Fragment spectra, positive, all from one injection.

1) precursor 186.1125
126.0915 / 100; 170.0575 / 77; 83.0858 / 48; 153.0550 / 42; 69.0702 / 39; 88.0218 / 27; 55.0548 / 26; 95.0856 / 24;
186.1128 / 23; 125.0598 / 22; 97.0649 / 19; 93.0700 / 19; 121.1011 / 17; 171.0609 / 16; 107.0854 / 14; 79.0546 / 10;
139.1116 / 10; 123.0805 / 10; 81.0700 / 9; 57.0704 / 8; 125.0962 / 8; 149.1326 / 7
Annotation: Tentative composition C9H16NO3+. Retention 0.2 min.
Peak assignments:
- 55.0548 = C4H7+ loss of C5H9NO3
- 57.0704 = C4H9+ loss of C5H7NO3
- 69.0702 = C5H9+ loss of C4H7NO3
- 79.0546 = C6H7+ loss of C3H9NO3
- 81.0700 = C6H9+ loss of C3H7NO3
- 83.0858 = C6H11+ loss of C3H5NO3
- 93.0700 = C7H9+ loss of C2H7NO3
- 95.0856 = C7H11+ loss of C2H5NO3
- 97.0649 = C6H9O+ loss of C3H7NO2
- 107.0854 = C8H11+ loss of CH5NO3
- 123.0805 = C8H11O+ loss of CH5NO2
- 125.0598 = C7H9O2+ loss of C2H7NO
- 126.0915 = C7H12NO+ loss of C2H4O2
- 186.1128 = C9H16NO3+ (precursor)

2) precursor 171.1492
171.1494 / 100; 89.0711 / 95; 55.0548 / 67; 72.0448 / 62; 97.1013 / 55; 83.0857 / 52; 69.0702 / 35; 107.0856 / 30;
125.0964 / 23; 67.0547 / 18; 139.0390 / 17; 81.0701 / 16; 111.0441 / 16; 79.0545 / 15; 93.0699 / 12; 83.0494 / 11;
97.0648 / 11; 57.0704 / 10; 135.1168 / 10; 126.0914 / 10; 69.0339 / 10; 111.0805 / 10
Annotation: [M+H]+ of C9H18N2O, probably 3-Cyclohexyl-1,1-dimethylurea, CN(C)C(=O)NC1CCCCC1. Retention 0.3 min.
Possible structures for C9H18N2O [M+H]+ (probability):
- 3-Cyclohexyl-1,1-dimethylurea, CN(C)C(=O)NC1CCCCC1 79%
- other 21%
Peak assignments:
- 55.0548 = C4H7+ loss of C5H12N2O
- 57.0704 = C4H9+ loss of C5H10N2O
- 67.0547 = C5H7+ loss of C4H12N2O
- 69.0339 = C4H5O+ loss of C5H14N2
- 69.0702 = C5H9+ loss of C4H10N2O
- 72.0448 = C3H6NO+ loss of C6H13N
- 79.0545 = C6H7+ loss of C3H12N2O
- 81.0701 = C6H9+ loss of C3H10N2O
- 83.0494 = C5H7O+ loss of C4H12N2
- 83.0857 = C6H11+ (*C1CCCCC1)
- 89.0711 = C3H9N2O+ loss of C6H10
- 93.0699 = C7H9+ loss of C2H10N2O
- 97.0648 = C6H9O+ loss of C3H10N2
- 97.1013 = C7H13+ loss of C2H6N2O
- 107.0856 = C8H11+ loss of CH8N2O
- 111.0805 = C7H11O+ loss of C2H8N2
- 126.0914 = C7H12NO+ loss of C2H7N
- 171.1494 = C9H19N2O+ (precursor)

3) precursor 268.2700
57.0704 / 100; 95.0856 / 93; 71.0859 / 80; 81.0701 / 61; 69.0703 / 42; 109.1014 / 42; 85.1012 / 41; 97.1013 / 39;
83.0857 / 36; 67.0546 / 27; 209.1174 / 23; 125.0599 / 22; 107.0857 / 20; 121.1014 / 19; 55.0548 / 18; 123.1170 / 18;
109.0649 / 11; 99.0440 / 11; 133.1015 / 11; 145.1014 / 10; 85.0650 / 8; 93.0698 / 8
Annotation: Small ions: 67.0546 C5H7+, 57.0704 C4H9+, 55.0548 C4H7+. No formula scored well. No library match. Retention 0.3 min.

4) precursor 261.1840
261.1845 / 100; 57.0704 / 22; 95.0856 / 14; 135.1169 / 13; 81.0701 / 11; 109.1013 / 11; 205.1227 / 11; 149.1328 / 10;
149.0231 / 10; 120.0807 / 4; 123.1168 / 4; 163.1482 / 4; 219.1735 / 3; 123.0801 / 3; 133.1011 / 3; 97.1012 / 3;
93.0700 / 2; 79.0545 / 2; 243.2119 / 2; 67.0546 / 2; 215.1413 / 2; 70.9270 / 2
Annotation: Neutral losses: C2H2O to 219.1735, C4H8 to 205.1227. Tentative formulas, best first: C17H25O2+ (83% of fragment height). Assuming C17H25O2+: assigned ions: 219.1735 C15H23O+, 205.1227 C13H17O2+, 163.1482 C12H19+, 149.1328 C11H17+, 135.1169 C10H15+, 133.1011 C10H13+, 123.1168 C9H15+, 123.0801 C8H11O+, 109.1013 C8H13+, 97.1012 C7H13+, 95.0856 C7H11+, 93.0700 C7H9+, 81.0701 C6H9+, 79.0545 C6H7+, 67.0546 C5H7+, 57.0704 C4H9+. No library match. Retention 0.3 min.

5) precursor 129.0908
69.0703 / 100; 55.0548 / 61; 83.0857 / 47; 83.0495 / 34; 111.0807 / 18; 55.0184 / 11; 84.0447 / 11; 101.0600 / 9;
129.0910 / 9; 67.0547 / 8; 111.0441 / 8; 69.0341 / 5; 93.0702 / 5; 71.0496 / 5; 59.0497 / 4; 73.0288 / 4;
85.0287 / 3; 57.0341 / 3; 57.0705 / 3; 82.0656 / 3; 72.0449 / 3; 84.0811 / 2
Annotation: Likely formula C7H12O2 ([M+H]+, ion C7H13O2+). Retention 0.3 min.
Peak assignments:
- 55.0184 = C3H3O+ loss of C4H10O
- 55.0548 = C4H7+ loss of C3H6O2
- 59.0497 = C3H7O+ loss of C4H6O
- 67.0547 = C5H7+ loss of C2H6O2
- 69.0341 = C4H5O+ loss of C3H8O
- 69.0703 = C5H9+ loss of C2H4O2
- 71.0496 = C4H7O+ loss of C3H6O
- 73.0288 = C3H5O2+ loss of C4H8
- 83.0495 = C5H7O+ loss of C2H6O
- 83.0857 = C6H11+ loss of CH2O2
- 93.0702 = C7H9+ loss of 2 H2O
- 101.0600 = C5H9O2+ loss of C2H4
- 111.0807 = C7H11O+ loss of H2O
- 129.0910 = C7H13O2+ (precursor)

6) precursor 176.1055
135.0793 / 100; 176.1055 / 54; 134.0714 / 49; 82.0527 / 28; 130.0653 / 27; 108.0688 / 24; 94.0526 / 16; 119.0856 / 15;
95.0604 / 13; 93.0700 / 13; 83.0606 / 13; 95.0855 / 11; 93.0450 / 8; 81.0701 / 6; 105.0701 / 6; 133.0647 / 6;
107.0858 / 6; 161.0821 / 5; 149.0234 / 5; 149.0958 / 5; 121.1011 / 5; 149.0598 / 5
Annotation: Small ions: 130.0653 C9H8N+, 119.0856 C9H11+, 107.0858 C8H11+, 105.0701 C8H9+, 95.0855 C7H11+, 93.0700 C7H9+, 81.0701 C6H9+. No formula scored well. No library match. Retention 0.4 min.

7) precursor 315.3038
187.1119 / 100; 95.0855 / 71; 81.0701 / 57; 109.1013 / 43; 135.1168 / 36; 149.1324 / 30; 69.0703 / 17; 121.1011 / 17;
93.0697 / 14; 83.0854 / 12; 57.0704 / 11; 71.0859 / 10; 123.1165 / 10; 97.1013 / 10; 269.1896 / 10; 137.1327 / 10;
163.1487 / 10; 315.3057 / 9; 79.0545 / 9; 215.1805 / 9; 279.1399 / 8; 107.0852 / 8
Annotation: Small ions: 163.1487 C12H19+, 149.1324 C11H17+, 137.1327 C10H17+, 135.1168 C10H15+, 123.1165 C9H15+, 109.1013 C8H13+, 107.0852 C8H11+, 97.1013 C7H13+, 95.0855 C7H11+, 93.0697 C7H9+, 83.0854 C6H11+, 81.0701 C6H9+, 79.0545 C6H7+, 71.0859 C5H11+, 69.0703 C5H9+, 57.0704 C4H9+. No formula scored well. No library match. Retention 0.4 min.

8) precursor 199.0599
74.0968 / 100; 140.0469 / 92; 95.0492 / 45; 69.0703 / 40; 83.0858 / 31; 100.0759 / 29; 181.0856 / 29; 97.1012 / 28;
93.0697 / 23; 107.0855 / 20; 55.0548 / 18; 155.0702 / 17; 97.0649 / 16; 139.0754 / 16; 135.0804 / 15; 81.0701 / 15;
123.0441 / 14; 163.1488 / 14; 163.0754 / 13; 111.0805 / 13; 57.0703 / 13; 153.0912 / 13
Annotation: Likely formula C9H10O5 ([M+H]+, ion C9H11O5+). Class: Benzene and substituted derivatives. Retention 0.4 min.
Possible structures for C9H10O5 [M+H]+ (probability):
- Syringic acid, COc1cc(C(=O)O)cc(OC)c1O 23%
- 3-Hydroxy-4,5-dimethoxybenzoic acid, COc1cc(C(=O)O)cc(O)c1OC 16%
- other 61%
Peak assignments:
- 55.0548 = C4H7+ loss of C5H4O5
- 69.0703 = C5H9+ loss of C4H2O5
- 81.0701 = C6H9+ loss of C3H2O5
- 83.0858 = C6H11+ loss of C3O5
- 93.0697 = C7H9+ loss of C2H2O5
- 95.0492 = C6H7O+ loss of C3H4O4
- 97.0649 = C6H9O+ loss of C3H2O4
- 111.0805 = C7H11O+ loss of C2O4
- 123.0441 = C7H7O2+ loss of C2H4O3
- 140.0469 = C7H8O3+•
- 155.0702 = C8H11O3+ loss of CO2

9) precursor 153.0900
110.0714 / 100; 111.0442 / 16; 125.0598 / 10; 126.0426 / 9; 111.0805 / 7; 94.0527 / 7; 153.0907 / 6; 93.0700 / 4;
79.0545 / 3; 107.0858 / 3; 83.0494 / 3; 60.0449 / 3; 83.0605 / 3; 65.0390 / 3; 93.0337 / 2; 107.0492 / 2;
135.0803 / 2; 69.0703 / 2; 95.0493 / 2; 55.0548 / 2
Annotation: Likely formula C9H12O2 ([M+H]+, ion C9H13O2+). Retention 0.4 min.

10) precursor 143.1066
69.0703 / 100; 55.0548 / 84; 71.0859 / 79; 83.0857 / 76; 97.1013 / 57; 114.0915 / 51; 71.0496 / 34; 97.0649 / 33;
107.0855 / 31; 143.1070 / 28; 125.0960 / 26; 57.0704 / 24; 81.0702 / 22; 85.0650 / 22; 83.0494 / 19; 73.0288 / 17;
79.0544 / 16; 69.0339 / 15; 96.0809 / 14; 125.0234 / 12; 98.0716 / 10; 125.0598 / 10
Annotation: Likely formula C8H14O2 ([M+H]+, ion C8H15O2+). Retention 0.5 min.
Possible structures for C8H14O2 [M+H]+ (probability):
- CCCC1CCCC(=O)O1 10%
- other 90%
Peak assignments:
- 55.0548 = C4H7+ loss of C4H8O2
- 57.0704 = C4H9+ loss of C4H6O2
- 69.0339 = C4H5O+ loss of C4H10O
- 69.0703 = C5H9+ loss of C3H6O2
- 71.0496 = C4H7O+ loss of C4H8O
- 71.0859 = C5H11+ loss of C3H4O2
- 73.0288 = C3H5O2+ loss of C5H10
- 79.0544 = C6H7+ loss of C2H8O2
- 81.0702 = C6H9+ loss of C2H6O2
- 83.0494 = C5H7O+ loss of C3H8O
- 83.0857 = C6H11+ loss of C2H4O2
- 85.0650 = C5H9O+ loss of C3H6O
- 97.0649 = C6H9O+ loss of C2H6O
- 97.1013 = C7H13+ loss of CH2O2
- 107.0855 = C8H11+ loss of 2 H2O
- 143.1070 = C8H15O2+ (precursor)

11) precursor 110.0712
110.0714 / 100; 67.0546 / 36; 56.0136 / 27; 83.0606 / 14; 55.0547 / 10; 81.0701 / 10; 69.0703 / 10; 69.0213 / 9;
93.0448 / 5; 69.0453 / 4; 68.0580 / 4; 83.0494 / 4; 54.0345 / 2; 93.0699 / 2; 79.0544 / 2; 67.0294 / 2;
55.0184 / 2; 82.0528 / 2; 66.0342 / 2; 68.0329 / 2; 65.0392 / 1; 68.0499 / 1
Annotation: Likely formula C5H7N3 ([M+H]+, ion C5H8N3+). Retention 0.5 min.

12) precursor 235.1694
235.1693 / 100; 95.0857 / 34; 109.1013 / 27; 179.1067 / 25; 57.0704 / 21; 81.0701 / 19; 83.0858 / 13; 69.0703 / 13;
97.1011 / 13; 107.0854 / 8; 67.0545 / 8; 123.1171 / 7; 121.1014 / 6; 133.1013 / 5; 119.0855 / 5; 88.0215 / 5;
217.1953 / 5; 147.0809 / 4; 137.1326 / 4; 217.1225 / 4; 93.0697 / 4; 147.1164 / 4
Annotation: Likely formula C15H22O2 ([M+H]+, ion C15H23O2+). Retention 0.5 min.
Peak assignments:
- 57.0704 = C4H9+ loss of C11H14O2
- 67.0545 = C5H7+ loss of C10H16O2
- 69.0703 = C5H9+ loss of C10H14O2
- 81.0701 = C6H9+ loss of C9H14O2
- 83.0858 = C6H11+ loss of C9H12O2
- 93.0697 = C7H9+ loss of C8H14O2
- 95.0857 = C7H11+ loss of C8H12O2
- 97.1011 = C7H13+ loss of C8H10O2
- 107.0854 = C8H11+ loss of C7H12O2
- 109.1013 = C8H13+ loss of C7H10O2
- 119.0855 = C9H11+ loss of C6H12O2
- 123.1171 = C9H15+ loss of C6H8O2
- 133.1013 = C10H13+ loss of C5H10O2
- 137.1326 = C10H17+ loss of C5H6O2
- 147.0809 = C10H11O+ loss of C5H12O
- 147.1164 = C11H15+ loss of C4H8O2
- 179.1067 = C11H15O2+ loss of C4H8
- 235.1693 = C15H23O2+ (precursor)

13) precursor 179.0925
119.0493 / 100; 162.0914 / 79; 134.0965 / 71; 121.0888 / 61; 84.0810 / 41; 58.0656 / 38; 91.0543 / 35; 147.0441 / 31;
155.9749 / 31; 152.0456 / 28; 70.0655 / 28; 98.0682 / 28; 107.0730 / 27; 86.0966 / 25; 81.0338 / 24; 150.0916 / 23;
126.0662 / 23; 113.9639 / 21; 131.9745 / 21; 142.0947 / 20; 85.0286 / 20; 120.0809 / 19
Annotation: Tentative composition C8H11N4O+. Retention 0.5 min.

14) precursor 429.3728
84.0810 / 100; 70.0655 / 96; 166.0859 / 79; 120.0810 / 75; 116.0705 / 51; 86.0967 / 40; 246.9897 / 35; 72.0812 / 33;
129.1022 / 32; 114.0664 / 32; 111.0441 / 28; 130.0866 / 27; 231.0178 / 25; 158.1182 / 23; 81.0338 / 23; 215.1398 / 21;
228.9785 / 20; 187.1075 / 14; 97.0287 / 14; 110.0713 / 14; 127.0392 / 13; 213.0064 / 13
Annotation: Small ions: 158.1182 C8H16NO2+, 120.0810 C8H10N+, 116.0705 C5H10NO2+, 86.0967 C5H12N+, 84.0810 C5H10N+, 72.0812 C4H10N+, 70.0655 C4H8N+. No formula scored well. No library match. Retention 0.5 min.

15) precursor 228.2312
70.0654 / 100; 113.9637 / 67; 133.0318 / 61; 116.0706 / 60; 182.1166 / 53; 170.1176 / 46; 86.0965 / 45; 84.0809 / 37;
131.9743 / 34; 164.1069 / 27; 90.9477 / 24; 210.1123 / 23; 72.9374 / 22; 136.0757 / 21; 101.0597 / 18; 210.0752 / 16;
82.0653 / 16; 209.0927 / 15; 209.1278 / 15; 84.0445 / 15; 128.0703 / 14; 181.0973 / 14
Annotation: Tentative composition C14H30NO+. Some main peaks are unassigned, so the spectrum may be mixed. Retention 0.5 min.

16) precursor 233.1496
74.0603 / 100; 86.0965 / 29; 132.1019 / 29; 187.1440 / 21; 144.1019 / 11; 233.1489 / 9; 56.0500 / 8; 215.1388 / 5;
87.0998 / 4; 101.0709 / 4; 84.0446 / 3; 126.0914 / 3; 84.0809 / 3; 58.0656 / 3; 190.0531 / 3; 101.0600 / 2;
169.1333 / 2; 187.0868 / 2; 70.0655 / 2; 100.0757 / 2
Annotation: Likely formula C10H20N2O4 ([M+H]+, ion C10H21N2O4+). Retention 0.6 min.
Possible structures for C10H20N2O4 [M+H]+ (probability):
- Threonylleucine, CC(C)CC(NC(=O)C(N)C(C)O)C(=O)O 30%
- Thr-Ile, CCC(C)C(NC(=O)C(N)C(C)O)C(=O)O 10%
- other 60%
Peak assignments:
- 56.0500 = C3H6N+ loss of C7H15NO4
- 74.0603 = C3H8NO+ loss of C7H13NO3
- 86.0965 = C5H12N+ loss of C5H9NO4
- 101.0709 = C4H9N2O+ loss of C6H12O3
- 132.1019 = C6H14NO2+ loss of C4H7NO2
- 144.1019 = C7H14NO2+ loss of C3H7NO2
- 187.1440 = C9H19N2O2+ loss of CH2O2
- 215.1388 = C10H19N2O3+ loss of H2O
- 233.1489 = C10H21N2O4+ (precursor)

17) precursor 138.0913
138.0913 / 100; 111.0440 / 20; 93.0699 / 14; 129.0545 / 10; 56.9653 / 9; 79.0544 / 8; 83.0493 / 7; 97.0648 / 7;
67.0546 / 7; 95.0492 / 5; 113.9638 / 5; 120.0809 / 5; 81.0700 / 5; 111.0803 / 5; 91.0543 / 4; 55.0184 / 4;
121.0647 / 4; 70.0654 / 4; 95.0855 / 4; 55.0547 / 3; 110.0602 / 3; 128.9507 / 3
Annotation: Ion formula C8H12NO+; adduct and structure open. Retention 0.6 min.
Peak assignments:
- 55.0184 = C3H3O+ loss of C5H9N
- 55.0547 = C4H7+ loss of C4H5NO
- 67.0546 = C5H7+ loss of C3H5NO
- 70.0654 = C4H8N+ loss of C4H4O
- 79.0544 = C6H7+ loss of C2H5NO
- 81.0700 = C6H9+ loss of C2H3NO
- 83.0493 = C5H7O+ loss of C3H5N
- 91.0543 = C7H7+ loss of CH5NO
- 93.0699 = C7H9+ loss of CH3NO
- 95.0492 = C6H7O+ loss of C2H5N
- 95.0855 = C7H11+ loss of HNCO
- 97.0648 = C6H9O+ loss of C2H3N
- 110.0602 = C6H8NO+ loss of C2H4
- 111.0803 = C7H11O+ loss of HCN
- 120.0809 = C8H10N+ loss of H2O
- 121.0647 = C8H9O+ loss of NH3
- 138.0913 = C8H12NO+ (precursor)

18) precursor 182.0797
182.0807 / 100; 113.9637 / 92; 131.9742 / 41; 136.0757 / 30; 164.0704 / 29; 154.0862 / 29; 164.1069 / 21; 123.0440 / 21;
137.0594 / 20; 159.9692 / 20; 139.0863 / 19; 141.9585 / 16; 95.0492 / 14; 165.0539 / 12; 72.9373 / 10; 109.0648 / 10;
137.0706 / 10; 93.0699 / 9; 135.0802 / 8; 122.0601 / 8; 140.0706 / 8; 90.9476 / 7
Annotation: Tentative composition C9H12NO3+. This scan alone may not settle the call. Retention 0.6 min.

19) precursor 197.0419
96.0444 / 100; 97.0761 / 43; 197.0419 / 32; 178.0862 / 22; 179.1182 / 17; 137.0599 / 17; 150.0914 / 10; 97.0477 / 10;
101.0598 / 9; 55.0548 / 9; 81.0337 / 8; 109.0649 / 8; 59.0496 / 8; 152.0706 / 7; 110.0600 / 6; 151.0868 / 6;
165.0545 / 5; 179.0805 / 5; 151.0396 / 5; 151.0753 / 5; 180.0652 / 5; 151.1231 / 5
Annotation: Ion formula C7H10NaO5+; adduct and structure open. This ion alone may not settle the call. Retention 0.6 min.

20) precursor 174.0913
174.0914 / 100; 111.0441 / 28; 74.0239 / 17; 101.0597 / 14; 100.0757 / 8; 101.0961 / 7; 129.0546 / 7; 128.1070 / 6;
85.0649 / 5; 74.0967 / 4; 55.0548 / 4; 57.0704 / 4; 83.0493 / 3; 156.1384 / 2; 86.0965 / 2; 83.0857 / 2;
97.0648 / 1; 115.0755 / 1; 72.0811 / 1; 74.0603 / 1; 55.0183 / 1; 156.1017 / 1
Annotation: Tentative composition C11H12NO+. This spectrum alone may not be enough to confirm it. Retention 0.6 min.

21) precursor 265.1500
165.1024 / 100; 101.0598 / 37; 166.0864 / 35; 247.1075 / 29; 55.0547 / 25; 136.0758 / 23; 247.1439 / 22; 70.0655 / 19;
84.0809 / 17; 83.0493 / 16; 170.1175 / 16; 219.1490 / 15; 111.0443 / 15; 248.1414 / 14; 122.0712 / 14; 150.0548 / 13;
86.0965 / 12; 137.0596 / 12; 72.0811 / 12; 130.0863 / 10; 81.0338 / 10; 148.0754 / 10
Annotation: Small ions: 86.0965 C5H12N+, 84.0809 C5H10N+, 72.0811 C4H10N+, 70.0655 C4H8N+, 55.0547 C4H7+. No formula scored well. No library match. Retention 0.6 min.

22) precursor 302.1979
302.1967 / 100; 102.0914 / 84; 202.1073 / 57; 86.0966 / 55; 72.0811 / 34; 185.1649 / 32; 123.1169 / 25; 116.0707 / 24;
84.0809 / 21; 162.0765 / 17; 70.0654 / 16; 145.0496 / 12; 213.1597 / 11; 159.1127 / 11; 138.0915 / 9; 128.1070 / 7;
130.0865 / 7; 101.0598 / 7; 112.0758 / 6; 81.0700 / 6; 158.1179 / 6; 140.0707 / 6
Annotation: Likely formula C15H27NO5 ([M+H]+, ion C15H28NO5+). Retention 0.6 min.
Possible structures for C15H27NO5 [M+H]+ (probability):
- CC1(C)CC(O)CC(C)(C)N1CCOC(=O)CCC(=O)O 23%
- CC1(C)CC(OC(=O)CCC(=O)O)CC(C)(C)N1CCO 17%
- other 60%
Peak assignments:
- 70.0654 = C4H8N+
- 72.0811 = C4H10N+
- 81.0700 = C6H9+
- 84.0809 = C5H10N+
- 86.0966 = C5H12N+
- 101.0598 = C5H9O2+
- 102.0914 = C5H12NO+
- 112.0758 = C6H10NO+ loss of C9H18O4
- 116.0707 = C5H10NO2+ loss of C10H18O3
- 123.1169 = C9H15+ loss of C6H13NO5
- 128.1070 = C7H14NO+ loss of C8H14O4
- 130.0865 = C6H12NO2+ loss of C9H16O3
- 138.0915 = C8H12NO+ loss of C7H16O4
- 140.0707 = C7H10NO2+ loss of C8H18O3
- 145.0496 = C6H9O4+ loss of C9H19NO
- 158.1179 = C8H16NO2+ loss of C7H12O3
- 162.0765 = C6H12NO4+ loss of C9H16O
- 202.1073 = C9H16NO4+ loss of C6H12O
- 302.1967 = C15H28NO5+ (precursor)

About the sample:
Organism: Homo sapiens
Acquired on: Q Exactive
Preparation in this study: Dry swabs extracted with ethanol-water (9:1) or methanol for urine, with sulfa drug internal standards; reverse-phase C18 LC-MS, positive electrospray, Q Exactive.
Sample metadata: extract: ethanol-water (9:1); method: C18 positive ESI, Q Exactive; clinical group: healthy; material: feces
Project: Amerindians UrbanizationGradient
MassIVE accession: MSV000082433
